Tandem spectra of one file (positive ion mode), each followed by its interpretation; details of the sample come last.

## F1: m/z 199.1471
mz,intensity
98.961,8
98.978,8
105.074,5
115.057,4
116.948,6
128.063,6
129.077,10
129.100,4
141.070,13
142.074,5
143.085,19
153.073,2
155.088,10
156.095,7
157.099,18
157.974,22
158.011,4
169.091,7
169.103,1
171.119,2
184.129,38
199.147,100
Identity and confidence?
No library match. Formula: undetermined. Neutral losses: C4H8 to 143.085. Low-mass fragments fit 141.070 C11H9+. RT 516 s.

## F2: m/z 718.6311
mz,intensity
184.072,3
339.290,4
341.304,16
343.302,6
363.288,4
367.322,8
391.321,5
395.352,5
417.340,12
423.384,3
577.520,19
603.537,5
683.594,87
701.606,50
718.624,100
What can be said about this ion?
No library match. Tentative formulas, best first: C43H85NNaO5+ 0.12. Neutral losses: NH3 to 701.606, H2O + NH3 to 683.594. RT 524 s.

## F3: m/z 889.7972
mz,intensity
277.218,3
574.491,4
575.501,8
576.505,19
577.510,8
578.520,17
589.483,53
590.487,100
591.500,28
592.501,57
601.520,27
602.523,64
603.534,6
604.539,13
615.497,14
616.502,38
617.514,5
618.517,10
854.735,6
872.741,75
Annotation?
Ion formula probably C60H105O4+. Some main peaks are unassigned, so the spectrum may be mixed. RT 560 s.

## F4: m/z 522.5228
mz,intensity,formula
69.072,3,
81.072,6,
83.088,7,
86.102,2,
95.086,8,C7H11+
97.104,4,
109.098,3,
111.118,5,
123.119,8,
132.140,36,
133.103,5,
135.119,3,
137.091,2,
137.133,6,C10H17+
151.150,3,
153.171,4,
161.125,4,
165.168,10,
179.181,3,
184.072,5,
193.163,3,
197.152,2,
203.181,2,
221.227,3,C16H29+
237.223,3,
239.239,6,
245.225,15,
249.262,18,
255.232,3,
257.248,15,C16H33O2+
263.238,27,C18H31O+
281.244,7,
407.388,3,C27H51O2+
487.505,4,
505.498,72,C34H65O2+
522.524,100,C34H68NO2+ (precursor)
What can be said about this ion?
Ion C34H68NO2+, likely [M+NH4]+ of C34H64O2; structure open. Likely class: Fatty Acyls. RT 559 s.
Ranked candidates for C34H64O2 [M+NH4]+: 5% Palmityl linoleate, CCCCCC=CCC=CCCCCCCCC(=O)OCCCCCCCCCCCCCCCC; 4% Linoleyl palmitate, CCCCCC=CCC=CCCCCCCCCOC(=O)CCCCCCCCCCCCCCC; 91% none of these

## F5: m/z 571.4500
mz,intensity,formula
119.085,4,
189.165,4,
199.147,4,
213.165,5,
269.227,100,C20H29+
303.230,20,C18H32NaO2+
571.449,32,C38H60NaO2+ (precursor)
Identity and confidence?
Likely VAE 18:2, CCCCCC=CCC=CCCCCCCCC(=O)OCC=C(C)C=CC=C(C)C=CC1=C(C)CCCC1(C)C or a close isomer (C38H60O2, [M+Na]+). Likely class: Fatty Acyls. RT 523 s.
Ranked candidates for C38H60O2 [M+Na]+: 76% VAE 18:2, CCCCCC=CCC=CCCCCCCCC(=O)OCC=C(C)C=CC=C(C)C=CC1=C(C)CCCC1(C)C; 3% CCCCCC=CCC=CCCCCCCC(CC=C(C)C=CC=C(C)C=CC1=C(C)CCCC1(C)C)C(=O)O; 21% none of these

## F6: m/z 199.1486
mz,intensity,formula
57.937,1,
91.054,1,C7H7+
93.073,2,
98.966,1,
105.069,2,C8H9+
115.054,5,C9H7+
119.088,2,
127.053,4,
128.061,14,
129.066,6,
131.089,2,
141.070,18,C11H9+
142.076,11,
143.086,11,C11H11+
145.103,3,
152.063,3,
153.070,6,
154.078,6,
155.084,12,
156.092,9,
157.102,20,C12H13+
157.978,2,
169.101,25,C13H13+
170.108,7,C13H14+•
171.116,14,C13H15+
182.112,1,
183.122,3,
184.127,10,
199.148,100,C15H19+ (precursor)
Annotation?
Ion formula C15H19+; adduct and structure open. This scan alone may not settle the call. RT 542 s.

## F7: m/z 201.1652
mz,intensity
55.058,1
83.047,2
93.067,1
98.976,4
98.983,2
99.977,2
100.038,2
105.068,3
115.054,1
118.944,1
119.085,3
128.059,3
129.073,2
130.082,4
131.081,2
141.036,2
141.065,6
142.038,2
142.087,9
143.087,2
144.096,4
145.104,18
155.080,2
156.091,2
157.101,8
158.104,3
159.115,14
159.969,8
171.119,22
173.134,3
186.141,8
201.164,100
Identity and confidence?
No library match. Formula: undetermined. Neutral losses: C2H4 to 173.134, C4H8 to 145.104. Low-mass fragments fit 115.054 C9H7+. RT 516 s.

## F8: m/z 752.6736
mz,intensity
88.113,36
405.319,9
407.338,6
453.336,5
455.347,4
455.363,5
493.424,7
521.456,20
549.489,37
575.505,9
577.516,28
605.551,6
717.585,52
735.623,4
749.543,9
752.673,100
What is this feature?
Ion formula probably C46H90NO6+. RT 527 s.

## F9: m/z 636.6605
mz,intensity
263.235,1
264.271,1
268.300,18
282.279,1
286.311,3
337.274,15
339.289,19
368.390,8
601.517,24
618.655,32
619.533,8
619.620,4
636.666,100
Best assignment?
Ion C42H86NO2+, likely [M+H]+ of C42H85NO2; structure open. RT 559 s.

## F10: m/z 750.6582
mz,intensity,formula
88.113,4,
575.502,100,C37H67O4+
605.554,4,C39H73O4+
630.611,5,
631.618,4,
Which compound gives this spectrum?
Ion formula probably C46H88NO6+. RT 512 s.

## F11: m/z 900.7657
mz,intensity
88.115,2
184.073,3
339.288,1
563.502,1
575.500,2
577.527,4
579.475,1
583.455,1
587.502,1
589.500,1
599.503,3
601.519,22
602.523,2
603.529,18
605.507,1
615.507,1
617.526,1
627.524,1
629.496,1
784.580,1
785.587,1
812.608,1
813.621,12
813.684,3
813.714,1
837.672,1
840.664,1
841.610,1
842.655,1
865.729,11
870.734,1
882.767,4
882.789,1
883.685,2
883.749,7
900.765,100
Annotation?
Ion formula probably C56H102NO7+. RT 547 s.

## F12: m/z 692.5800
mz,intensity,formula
263.238,2,C18H31O+
265.254,1,
316.272,1,
339.293,1,
340.296,1,
341.305,3,C21H41O3+
342.309,4,
343.310,3,
390.312,4,
391.311,2,
393.300,30,C24H41O4+
395.317,27,C24H43O4+
407.315,1,
421.330,4,C26H45O4+
423.345,1,
573.490,4,C37H65O4+
601.518,29,C39H69O4+
657.567,15,
675.576,21,
692.588,100,C42H78NO6+ (precursor)
Best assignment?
Ion C42H78NO6+, likely [M+NH4]+ of C42H74O6; structure open. Likely class: Glycerolipids. RT 502 s.

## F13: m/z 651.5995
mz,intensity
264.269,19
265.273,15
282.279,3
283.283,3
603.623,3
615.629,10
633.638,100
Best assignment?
Ion formula probably C40H79N2O4+. This ion alone may not settle the call. Some main peaks are unassigned, so the spectrum may be mixed. RT 526 s.

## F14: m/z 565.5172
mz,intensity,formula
109.104,4,
119.089,3,
121.106,3,
123.120,3,
135.117,7,C10H15+
137.135,4,
165.168,4,
175.142,5,
205.196,10,C15H25+
221.214,5,
239.236,26,
245.223,4,
263.236,4,C18H31O+
269.228,25,C20H29+
270.231,35,
281.247,17,C18H33O2+
281.294,7,
282.280,7,
283.204,3,
297.236,5,
297.252,7,
310.307,4,
501.450,7,
501.479,11,
519.480,100,C34H63O3+
Annotation?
Ion formula probably C36H69O4+. RT 503 s.

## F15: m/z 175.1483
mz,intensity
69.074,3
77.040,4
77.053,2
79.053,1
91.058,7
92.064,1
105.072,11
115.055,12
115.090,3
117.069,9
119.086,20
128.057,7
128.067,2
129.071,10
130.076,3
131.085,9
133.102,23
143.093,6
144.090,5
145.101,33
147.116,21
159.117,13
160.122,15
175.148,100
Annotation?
Ion formula probably C13H19+. The call may need more than this one scan. RT 542 s.

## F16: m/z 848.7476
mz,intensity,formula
184.073,3,
264.268,21,C18H34N+
502.498,17,C34H64NO+
520.509,3,
549.485,6,
575.493,13,C36H65NO4+•
577.519,10,C37H69O4+
589.517,6,
603.531,12,
761.586,23,
830.737,100,C56H96NO3+
Annotation?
Ion formula probably C56H98NO4+. RT 557 s.
Ranked candidates for C56H97NO4 [M+H]+: 15% CCC=CCC=CCC=CCC=CCC=CCC=CCCC(=O)OCC(NC(=O)CCCCCCCCCCCCCCC)C(O)C=CCCCCCCCCCCCCC (in silico); 85% none of these

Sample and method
Study design: Mice fed a 5% ethanol diet for 10 days were injected with adenovirus expressing shRNA against Bmal1 or a control shRNA (Lacz) to test how Bmal1 knockdown affects liver metabolism. Liver tissue from each group was pooled. Pooled plasma, lipid standards and pooled experiment samples served as QC and standards.
Method: positive mode
Run type: pooled QC
Dataset: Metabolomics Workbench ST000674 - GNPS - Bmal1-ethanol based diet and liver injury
Tags: Metabolomics Workbench, ST000674, MS analysis
